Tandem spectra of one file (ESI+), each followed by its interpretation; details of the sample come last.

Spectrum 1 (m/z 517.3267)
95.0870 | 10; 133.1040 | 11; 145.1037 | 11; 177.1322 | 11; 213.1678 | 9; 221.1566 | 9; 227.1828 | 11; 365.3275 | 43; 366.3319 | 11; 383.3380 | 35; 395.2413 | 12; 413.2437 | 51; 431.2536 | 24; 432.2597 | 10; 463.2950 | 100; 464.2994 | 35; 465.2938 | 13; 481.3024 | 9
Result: Losses from the precursor: 3 H2O to 463.2950. Low-mass fragments fit 95.0870 C7H11+. Elutes at 331 s.

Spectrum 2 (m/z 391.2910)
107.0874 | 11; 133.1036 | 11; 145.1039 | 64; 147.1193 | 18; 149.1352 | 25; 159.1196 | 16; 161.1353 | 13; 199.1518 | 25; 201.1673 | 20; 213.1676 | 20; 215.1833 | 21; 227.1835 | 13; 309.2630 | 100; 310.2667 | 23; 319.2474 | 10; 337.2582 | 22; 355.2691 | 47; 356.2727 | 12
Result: Losses from the precursor: 2 H2O to 355.2691, 3 H2O to 337.2582. Low-mass fragments fit 107.0874 C8H11+. Elutes at 337 s.

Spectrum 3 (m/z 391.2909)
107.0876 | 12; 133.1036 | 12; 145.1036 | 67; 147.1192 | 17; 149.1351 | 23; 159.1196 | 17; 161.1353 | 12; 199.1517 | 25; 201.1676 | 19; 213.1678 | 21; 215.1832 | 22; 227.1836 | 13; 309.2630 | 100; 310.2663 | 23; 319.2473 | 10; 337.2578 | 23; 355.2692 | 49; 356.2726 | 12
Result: Losses from the precursor: 2 H2O to 355.2692, 3 H2O to 337.2578. Elutes at 338 s.

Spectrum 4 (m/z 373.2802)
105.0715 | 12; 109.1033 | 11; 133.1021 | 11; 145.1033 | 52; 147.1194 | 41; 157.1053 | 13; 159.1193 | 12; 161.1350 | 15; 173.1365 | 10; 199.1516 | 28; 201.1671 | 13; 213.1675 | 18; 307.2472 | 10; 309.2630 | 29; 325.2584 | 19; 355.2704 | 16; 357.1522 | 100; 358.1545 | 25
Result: Losses from the precursor: H2O to 355.2704, CH2O2 + H2O to 309.2630. Low-mass fragments fit 133.1021 C10H13+, 105.0715 C8H9+. Elutes at 339 s.

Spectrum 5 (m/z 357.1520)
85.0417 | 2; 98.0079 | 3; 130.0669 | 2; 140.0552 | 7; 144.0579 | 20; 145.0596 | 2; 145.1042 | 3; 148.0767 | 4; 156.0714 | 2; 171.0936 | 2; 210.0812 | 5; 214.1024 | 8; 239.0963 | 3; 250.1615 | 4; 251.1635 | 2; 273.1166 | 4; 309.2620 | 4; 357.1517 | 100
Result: Low-mass fragments fit 130.0669 C9H8N+. Elutes at 340 s.

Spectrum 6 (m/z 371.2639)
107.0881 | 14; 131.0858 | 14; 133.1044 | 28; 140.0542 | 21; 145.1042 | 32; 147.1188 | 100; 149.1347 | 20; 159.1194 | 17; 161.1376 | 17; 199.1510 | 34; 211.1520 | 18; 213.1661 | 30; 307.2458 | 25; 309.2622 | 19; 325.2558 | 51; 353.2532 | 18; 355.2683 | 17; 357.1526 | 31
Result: Losses from the precursor: H2O to 353.2532, CH2O2 + H2O to 307.2458. Tentative formulas, best first: C21H39O3S+ (68% of fragment height). Elutes at 342 s.

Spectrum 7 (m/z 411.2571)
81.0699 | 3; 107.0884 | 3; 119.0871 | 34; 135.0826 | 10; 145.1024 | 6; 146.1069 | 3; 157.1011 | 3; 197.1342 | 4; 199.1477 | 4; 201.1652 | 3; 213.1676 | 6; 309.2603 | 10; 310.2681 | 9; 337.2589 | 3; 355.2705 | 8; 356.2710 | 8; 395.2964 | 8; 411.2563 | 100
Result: Losses from the precursor: C2H2O3 to 337.2589. Low-mass fragments fit 145.1024 C11H13+, 119.0871 C9H11+. Elutes at 342 s.

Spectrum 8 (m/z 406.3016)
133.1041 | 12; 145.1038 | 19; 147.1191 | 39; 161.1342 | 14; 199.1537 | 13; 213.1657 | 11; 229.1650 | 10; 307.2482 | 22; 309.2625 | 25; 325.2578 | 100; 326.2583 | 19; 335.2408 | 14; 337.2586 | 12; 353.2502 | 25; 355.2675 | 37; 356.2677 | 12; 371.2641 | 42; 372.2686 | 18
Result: Losses from the precursor: H2O + NH3 to 371.2641. Low-mass fragments fit 161.1342 C12H17+. Elutes at 342 s.

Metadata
Source: Homo sapiens
MS platform: maXis
Preparation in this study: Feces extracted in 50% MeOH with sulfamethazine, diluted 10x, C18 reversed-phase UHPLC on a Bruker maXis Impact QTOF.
Run details: clinical group: HIV infection with opioid and methamphetamine addiction; material: feces; method: C18 RP-UHPLC, Bruker maXis Impact; extract: 50% methanol; treatment: with buffer
Study: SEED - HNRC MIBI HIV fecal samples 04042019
